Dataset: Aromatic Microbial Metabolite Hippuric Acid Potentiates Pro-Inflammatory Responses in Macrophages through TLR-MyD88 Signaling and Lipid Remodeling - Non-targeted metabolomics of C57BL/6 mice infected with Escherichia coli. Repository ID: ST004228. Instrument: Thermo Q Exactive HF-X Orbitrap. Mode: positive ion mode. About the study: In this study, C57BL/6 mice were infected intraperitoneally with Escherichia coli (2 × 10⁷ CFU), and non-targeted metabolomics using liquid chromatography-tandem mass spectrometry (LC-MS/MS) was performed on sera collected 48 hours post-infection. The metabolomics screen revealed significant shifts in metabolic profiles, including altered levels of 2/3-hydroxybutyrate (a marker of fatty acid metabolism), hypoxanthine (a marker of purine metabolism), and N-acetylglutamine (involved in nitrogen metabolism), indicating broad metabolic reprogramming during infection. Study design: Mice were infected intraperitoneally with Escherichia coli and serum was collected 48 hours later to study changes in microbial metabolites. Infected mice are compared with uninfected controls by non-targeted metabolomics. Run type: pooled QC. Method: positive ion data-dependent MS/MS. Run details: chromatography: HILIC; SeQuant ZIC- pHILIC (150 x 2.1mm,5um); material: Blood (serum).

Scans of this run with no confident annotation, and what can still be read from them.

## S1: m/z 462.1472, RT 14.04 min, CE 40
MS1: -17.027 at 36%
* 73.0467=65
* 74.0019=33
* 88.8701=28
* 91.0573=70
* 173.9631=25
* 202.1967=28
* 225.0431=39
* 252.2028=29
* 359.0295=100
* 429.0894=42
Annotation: Likely siloxane background ion.

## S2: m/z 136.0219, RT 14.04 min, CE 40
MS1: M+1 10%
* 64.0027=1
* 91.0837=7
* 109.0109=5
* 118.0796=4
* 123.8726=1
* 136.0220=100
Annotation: Mass differences fit HCN to 109.0109. Ion formula probably C7H6NS+.

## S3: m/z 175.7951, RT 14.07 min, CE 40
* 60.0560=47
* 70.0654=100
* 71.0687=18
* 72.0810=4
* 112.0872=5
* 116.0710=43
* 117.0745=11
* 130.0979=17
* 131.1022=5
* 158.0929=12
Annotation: Not annotated. The spectrum may be mixed.

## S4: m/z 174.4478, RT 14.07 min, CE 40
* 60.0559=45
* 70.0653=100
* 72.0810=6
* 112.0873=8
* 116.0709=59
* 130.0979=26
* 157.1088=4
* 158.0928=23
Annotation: No annotation. The spectrum may be mixed.

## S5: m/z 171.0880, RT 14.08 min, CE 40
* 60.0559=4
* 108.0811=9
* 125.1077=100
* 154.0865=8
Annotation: Ion formula probably C6H11N4O2+. The call may need more than this one scan. The spectrum may be mixed.

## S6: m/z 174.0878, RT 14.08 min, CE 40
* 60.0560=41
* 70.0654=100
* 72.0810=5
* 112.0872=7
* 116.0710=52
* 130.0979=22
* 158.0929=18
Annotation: Fragments: 130.0979 C5H12N3O+, 116.0710 C5H10NO2+, 112.0872 C5H10N3+, 72.0810 C4H10N+, 70.0654 C4H8N+. Ion formula probably C6H12N3O3+. The spectrum may be mixed.
Structure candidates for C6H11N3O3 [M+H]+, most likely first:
  2-oxoarginine, N=C(N)NCCCC(=O)C(=O)O 30%
  other 70%

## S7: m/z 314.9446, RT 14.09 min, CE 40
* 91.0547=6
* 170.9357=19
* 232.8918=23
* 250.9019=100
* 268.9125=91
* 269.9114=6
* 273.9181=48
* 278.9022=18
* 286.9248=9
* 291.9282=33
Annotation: Likely inorganic or metal-containing ion.

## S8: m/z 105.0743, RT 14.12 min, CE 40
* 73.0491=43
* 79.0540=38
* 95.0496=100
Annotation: Mass differences fit CH4O to 73.0491. Ion formula probably C4H10NO2+. What was isolated is the M+1 isotope of that ion.

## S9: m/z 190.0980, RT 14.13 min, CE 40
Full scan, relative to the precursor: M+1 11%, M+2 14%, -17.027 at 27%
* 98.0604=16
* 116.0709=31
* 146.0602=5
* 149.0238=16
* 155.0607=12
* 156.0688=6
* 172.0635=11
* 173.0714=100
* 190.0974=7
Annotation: Mass differences fit NH3 to 173.0714, H2O + NH3 to 155.0607. Main product ions: 173.0714 C10H9N2O+, 155.0607 C10H7N2+, 146.0602 C9H8NO+, 98.0604 C5H8NO+. C10H12N3O+; most likely C10H11N3O as [M+H]+. No structure assigned.

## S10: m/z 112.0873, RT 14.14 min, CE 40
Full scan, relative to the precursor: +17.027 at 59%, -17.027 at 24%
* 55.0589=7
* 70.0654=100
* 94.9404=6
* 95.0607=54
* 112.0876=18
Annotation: Mass differences fit NH3 to 95.0607. Fragments: 95.0607 C5H7N2+, 70.0654 C4H8N+. C5H10N3+; most likely C5H9N3 as [M+H]+. No structure assigned.
Structure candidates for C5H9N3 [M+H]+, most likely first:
  Betazole, NCCc1ccn[nH]1 19%
  other 81%

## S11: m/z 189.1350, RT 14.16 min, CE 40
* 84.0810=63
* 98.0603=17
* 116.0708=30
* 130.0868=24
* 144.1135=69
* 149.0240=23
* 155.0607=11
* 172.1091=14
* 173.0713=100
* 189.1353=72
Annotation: Mass differences fit NH3 to 172.1091, CH3NO to 144.1135. Main product ions: 172.1091 C7H14N3O2+, 144.1135 C6H14N3O+, 130.0868 C6H12NO2+, 116.0708 C5H10NO2+, 98.0603 C5H8NO+, 84.0810 C5H10N+. The ion is C7H17N4O2+.

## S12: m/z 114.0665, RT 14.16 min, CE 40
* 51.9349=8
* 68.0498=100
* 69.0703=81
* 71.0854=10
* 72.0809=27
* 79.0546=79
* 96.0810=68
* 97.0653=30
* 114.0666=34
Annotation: The ion is C4H8N3O+. The spectrum may be mixed.

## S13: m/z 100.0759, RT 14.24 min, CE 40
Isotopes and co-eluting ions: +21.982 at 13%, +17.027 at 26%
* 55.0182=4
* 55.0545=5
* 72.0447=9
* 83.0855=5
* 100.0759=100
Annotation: Mass differences fit C2H4 to 72.0447, CH3NO to 55.0545, C2H7N to 55.0182. Fragment formulas: 72.0447 C3H6NO+, 55.0545 C4H7+. C5H10NO+; most likely C5H9NO as [M+H]+. No structure assigned.
Structure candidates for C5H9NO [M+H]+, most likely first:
  Butyl isocyanate, CCCCN=C=O 41%
  6-oxabicyclo[3.1.0]hexan-3-amine, NC1CC2OC2C1 3%
  other 56%

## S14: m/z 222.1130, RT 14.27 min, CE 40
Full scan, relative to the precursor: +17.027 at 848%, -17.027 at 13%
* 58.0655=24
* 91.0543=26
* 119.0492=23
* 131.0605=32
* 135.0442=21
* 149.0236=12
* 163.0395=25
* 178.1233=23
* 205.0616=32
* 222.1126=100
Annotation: Mass differences fit CO2 to 178.1233, C3H9N to 163.0395. Assigned ions: 163.0395 C9H7O3+, 119.0492 C8H7O+, 91.0543 C7H7+, 58.0655 C3H8N+. C12H16NO3+; most likely C12H16NO3 as [M]+. No structure assigned.
Structure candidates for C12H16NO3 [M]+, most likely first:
  C[N+](C)(C)CC(=O)c1ccc(C(=O)O)cc1 (in silico) 20%
  other 80%

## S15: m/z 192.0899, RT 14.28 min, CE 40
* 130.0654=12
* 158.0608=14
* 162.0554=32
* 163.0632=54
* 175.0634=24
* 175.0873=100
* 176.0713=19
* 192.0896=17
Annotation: Reads as calcium adduct ion (CaC4H16N4O2+). The spectrum may be mixed.

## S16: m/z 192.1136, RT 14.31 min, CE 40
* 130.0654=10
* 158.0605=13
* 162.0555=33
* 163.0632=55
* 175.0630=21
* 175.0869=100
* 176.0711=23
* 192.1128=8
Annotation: Mass differences fit NH3 to 175.0869. Fragments: 175.0869 C10H11N2O+, 130.0654 C9H8N+. C10H14N3O+; most likely C10H13N3O as [M+H]+. No structure assigned. Some main peaks are unassigned, so the spectrum may be mixed. The spectrum may be mixed.

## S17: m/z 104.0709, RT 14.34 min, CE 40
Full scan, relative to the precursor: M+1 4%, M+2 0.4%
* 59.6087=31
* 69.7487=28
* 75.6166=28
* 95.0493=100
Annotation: Ion formula probably C4H10NO2+. A better scan would help confirm this. Some main peaks are unassigned, so the spectrum may be mixed.

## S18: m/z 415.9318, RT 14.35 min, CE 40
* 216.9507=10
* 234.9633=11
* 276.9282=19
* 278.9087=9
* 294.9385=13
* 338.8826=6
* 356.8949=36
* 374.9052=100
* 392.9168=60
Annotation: Likely inorganic or metal-containing ion.

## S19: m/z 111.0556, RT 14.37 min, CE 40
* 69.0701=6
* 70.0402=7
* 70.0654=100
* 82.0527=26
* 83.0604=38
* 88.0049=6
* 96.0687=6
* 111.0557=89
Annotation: Mass differences fit CO to 83.0604. C5H7N2O+; most likely C5H6N2O as [M+H]+. No structure assigned. The spectrum may be mixed.

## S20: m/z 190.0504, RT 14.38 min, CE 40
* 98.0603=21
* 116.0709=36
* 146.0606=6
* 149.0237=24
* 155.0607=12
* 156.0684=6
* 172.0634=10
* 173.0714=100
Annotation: Ion formula probably C10H8NO3+. The call may need more than this one scan. Some main peaks are unassigned, so the spectrum may be mixed. The spectrum may be mixed.

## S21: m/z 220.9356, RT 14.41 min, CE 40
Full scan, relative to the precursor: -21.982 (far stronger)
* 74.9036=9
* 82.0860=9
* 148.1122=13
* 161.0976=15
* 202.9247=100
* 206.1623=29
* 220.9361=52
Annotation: Likely inorganic or metal-containing ion.

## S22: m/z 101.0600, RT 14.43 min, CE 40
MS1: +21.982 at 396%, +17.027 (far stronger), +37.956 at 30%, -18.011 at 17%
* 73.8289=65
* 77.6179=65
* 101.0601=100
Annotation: The ion is C5H9O2+. A better scan would help confirm this.

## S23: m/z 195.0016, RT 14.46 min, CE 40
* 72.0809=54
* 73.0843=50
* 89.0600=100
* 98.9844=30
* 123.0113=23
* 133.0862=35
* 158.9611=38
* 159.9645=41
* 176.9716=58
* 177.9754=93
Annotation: Mass differences fit NH3 to 177.9754, H2O + NH3 to 159.9645. The ion is CH10NO6P2+. What was isolated is the M+1 isotope of that ion. The spectrum may be mixed.

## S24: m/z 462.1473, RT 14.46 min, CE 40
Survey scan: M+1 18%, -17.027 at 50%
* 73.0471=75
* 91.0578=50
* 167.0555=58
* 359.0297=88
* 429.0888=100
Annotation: Likely siloxane background ion.

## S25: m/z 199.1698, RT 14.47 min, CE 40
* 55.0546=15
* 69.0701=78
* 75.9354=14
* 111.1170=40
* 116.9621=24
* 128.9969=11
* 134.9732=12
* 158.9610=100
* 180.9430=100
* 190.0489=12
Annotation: Assigned ions: 111.1170 C8H15+, 69.0701 C5H9+, 55.0546 C4H7+. The ion is C12H23O2+. The spectrum may be mixed.

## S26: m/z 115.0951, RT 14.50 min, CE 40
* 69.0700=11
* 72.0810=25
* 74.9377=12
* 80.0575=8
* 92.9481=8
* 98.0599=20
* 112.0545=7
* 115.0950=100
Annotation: Mass differences fit H2O + NH3 to 80.0575. C6H12NO+; most likely C6H11NO as [M+H]+. No structure assigned. What was isolated is the M+1 isotope of that ion. The spectrum may be mixed.

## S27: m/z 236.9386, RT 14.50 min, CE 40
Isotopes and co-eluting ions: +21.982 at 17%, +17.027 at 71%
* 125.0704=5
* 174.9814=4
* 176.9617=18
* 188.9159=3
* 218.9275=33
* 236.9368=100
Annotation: Likely inorganic or metal-containing ion.

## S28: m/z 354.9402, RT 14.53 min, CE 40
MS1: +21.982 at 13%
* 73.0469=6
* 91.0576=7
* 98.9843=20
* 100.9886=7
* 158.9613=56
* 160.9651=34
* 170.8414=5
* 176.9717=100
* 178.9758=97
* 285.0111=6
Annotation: Likely inorganic or metal-containing ion.

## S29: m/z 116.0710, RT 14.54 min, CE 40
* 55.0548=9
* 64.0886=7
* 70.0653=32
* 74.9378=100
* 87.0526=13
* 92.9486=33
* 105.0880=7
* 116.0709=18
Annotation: Mass differences fit CH2O2 to 70.0653. Fragments: 70.0653 C4H8N+, 55.0548 C4H7+. The ion is C5H10NO2+. May be an in-source fragment. Some main peaks are unassigned, so the spectrum may be mixed. The spectrum may be mixed.

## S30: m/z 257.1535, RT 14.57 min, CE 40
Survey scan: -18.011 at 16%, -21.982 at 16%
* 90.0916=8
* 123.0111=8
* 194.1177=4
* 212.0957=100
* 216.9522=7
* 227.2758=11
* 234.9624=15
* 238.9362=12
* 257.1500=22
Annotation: Mass differences fit C2H7N to 212.0957. Small ions: 90.0916 C4H12NO+.

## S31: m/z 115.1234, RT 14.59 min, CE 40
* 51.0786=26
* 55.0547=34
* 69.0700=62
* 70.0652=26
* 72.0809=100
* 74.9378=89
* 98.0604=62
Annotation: Fragments: 72.0809 C4H10N+, 69.0700 C5H9+, 55.0547 C4H7+. C6H15N2+; most likely C6H14N2 as [M+H]+. No structure assigned. The spectrum may be mixed.

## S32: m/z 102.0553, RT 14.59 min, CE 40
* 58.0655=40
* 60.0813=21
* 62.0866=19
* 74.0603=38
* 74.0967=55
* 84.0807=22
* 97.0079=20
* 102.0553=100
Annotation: Mass differences fit CO to 74.0603, CO2 to 58.0655. Main product ions: 74.0603 C3H8NO+, 58.0655 C3H8N+. C4H8NO2+; most likely C4H7NO2 as [M+H]+. No structure assigned. The spectrum may be mixed.

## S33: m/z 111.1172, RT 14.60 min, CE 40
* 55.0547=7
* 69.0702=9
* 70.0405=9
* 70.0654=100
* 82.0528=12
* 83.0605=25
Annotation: Small ions: 69.0702 C5H9+, 55.0547 C4H7+. The spectrum may be mixed.

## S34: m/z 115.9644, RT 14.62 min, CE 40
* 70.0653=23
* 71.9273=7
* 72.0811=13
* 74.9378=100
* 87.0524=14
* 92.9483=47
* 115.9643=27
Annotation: Likely inorganic or metal-containing ion. The spectrum may be mixed.
